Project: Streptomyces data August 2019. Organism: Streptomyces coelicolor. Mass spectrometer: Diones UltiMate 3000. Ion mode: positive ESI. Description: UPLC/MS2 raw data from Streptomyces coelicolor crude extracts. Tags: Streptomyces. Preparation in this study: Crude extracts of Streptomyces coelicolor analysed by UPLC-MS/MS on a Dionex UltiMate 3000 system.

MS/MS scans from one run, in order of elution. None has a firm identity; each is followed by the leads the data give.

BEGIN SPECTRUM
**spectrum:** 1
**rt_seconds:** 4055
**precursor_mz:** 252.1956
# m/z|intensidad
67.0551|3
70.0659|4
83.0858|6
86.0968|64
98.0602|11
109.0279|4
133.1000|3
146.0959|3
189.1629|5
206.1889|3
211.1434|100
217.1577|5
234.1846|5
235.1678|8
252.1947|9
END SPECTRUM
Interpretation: The ion is C15H26NO2+. Some main peaks are unassigned, so the spectrum may be mixed.

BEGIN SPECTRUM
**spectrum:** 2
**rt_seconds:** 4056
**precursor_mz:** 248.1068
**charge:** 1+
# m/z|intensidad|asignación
65.9393|2|
71.9776|2|
92.0497|8|C6H6N+
220.1108|21|C16H14N+ loss of CO
248.1060|100|C17H14NO+ precursor
END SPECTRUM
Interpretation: C17H14NO+; most likely C17H13NO as [M+H]+. No structure assigned.
Structure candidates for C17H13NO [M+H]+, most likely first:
5-(7H-cyclopenta[b]pyridin-3-yl)-1,3-dihydroinden-2-one, O=C1Cc2ccc(-c3cnc4c(c3)C=CC4)cc2C1 0.12
other 0.88

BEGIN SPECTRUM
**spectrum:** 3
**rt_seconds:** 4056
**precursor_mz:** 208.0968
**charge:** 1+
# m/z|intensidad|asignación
70.9126|1|
84.9604|5|
91.8784|1|
107.0490|2|
120.0806|100|C8H10N+ loss of C3H4O3
162.0908|12|C10H12NO+ loss of CH2O2
166.0858|31|C9H12NO2+ loss of C2H2O
END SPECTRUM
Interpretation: [M+H]+ of C11H13NO3; best candidate, uncertain: N-acetylphenylalanine, CC(=O)NC(Cc1ccccc1)C(=O)O.
Structure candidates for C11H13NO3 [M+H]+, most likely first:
N-acetylphenylalanine, CC(=O)NC(Cc1ccccc1)C(=O)O 0.61
other 0.39

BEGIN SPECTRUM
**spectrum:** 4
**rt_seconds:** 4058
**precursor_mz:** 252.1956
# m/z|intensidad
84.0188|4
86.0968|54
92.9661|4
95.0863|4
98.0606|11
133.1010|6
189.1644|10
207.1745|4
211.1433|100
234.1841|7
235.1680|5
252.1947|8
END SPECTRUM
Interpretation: The ion is C15H26NO2+. Some main peaks are unassigned, so the spectrum may be mixed.

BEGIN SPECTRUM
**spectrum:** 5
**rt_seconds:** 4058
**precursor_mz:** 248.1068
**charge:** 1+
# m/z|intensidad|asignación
74.1069|2|
92.0496|5|C6H6N+
168.8590|3|
220.1107|19|C16H14N+ loss of CO
248.1061|100|C17H14NO+ precursor
END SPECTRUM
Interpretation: C17H14NO+; most likely C17H13NO as [M+H]+. No structure assigned.
Structure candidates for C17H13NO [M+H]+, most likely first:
5-(7H-cyclopenta[b]pyridin-3-yl)-1,3-dihydroinden-2-one, O=C1Cc2ccc(-c3cnc4c(c3)C=CC4)cc2C1 0.11
other 0.89

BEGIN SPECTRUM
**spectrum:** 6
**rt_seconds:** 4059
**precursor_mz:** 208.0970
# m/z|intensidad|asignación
84.9599|4|
89.9538|1|
107.0495|3|
115.1504|2|
120.0807|100|C8H10N+ loss of C3H4O3
162.0906|13|C10H12NO+ loss of CH2O2
166.0859|29|C9H12NO2+ loss of C2H2O
170.8361|2|
END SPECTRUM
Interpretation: [M+H]+ of C11H13NO3; best candidate, uncertain: N-acetylphenylalanine, CC(=O)NC(Cc1ccccc1)C(=O)O.
Structure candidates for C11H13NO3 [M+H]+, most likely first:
N-acetylphenylalanine, CC(=O)NC(Cc1ccccc1)C(=O)O 0.61
other 0.39

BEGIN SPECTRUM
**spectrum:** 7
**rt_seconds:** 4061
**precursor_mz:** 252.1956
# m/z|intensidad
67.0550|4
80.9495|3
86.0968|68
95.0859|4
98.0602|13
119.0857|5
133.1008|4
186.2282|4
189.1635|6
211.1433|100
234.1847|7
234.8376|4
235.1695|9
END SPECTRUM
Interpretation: The ion is C15H26NO2+. Some main peaks are unassigned, so the spectrum may be mixed.

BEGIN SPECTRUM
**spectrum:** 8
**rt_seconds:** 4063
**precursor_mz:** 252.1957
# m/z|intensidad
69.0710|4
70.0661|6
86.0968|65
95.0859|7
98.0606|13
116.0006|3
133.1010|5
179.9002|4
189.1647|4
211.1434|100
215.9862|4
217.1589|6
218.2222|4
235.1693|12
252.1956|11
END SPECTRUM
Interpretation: The ion is C15H26NO2+. This scan alone may not settle the call.
